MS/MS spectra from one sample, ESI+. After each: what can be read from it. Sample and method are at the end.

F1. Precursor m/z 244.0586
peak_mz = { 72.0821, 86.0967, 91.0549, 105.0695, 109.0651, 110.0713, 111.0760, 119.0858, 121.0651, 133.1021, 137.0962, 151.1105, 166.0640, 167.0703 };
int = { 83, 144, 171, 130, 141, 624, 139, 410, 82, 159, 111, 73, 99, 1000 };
label = ["", "", "C7H7+", "C8H9+", "C7H9O+", "", "", "C9H11+", "C8H9O+", "", "", "", "C10H9NNa+ (loss of CH2O4)", "C9H11O3+ (loss of C2NNaO)"]
Annotation?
Best ion formula, uncertain: C11H11NNaO4+. Confidence 0.51. Retention 3.3 min.

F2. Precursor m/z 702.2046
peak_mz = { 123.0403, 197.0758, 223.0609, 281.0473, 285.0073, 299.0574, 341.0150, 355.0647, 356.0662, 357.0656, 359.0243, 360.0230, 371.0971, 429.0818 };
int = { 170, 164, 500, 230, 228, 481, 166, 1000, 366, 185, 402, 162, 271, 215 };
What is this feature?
Likely siloxane background ion. Confidence 0.95. Retention 9.4 min.

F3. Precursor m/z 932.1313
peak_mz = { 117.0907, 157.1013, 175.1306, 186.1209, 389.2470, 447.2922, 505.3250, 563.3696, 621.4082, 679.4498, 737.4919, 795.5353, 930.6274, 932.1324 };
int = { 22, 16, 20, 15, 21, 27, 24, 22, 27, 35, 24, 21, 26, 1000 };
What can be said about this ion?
By mass alone: 157.1013 C12H13+. Retention 10.2 min.

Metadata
Organism or sample type: Mus musculus
Instrument: maXis
Preparation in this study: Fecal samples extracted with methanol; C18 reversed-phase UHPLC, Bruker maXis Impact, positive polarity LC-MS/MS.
Material: feces
Method: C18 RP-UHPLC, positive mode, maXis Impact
Extract: methanol
Data set: SEED Mouse Fecal
Accession: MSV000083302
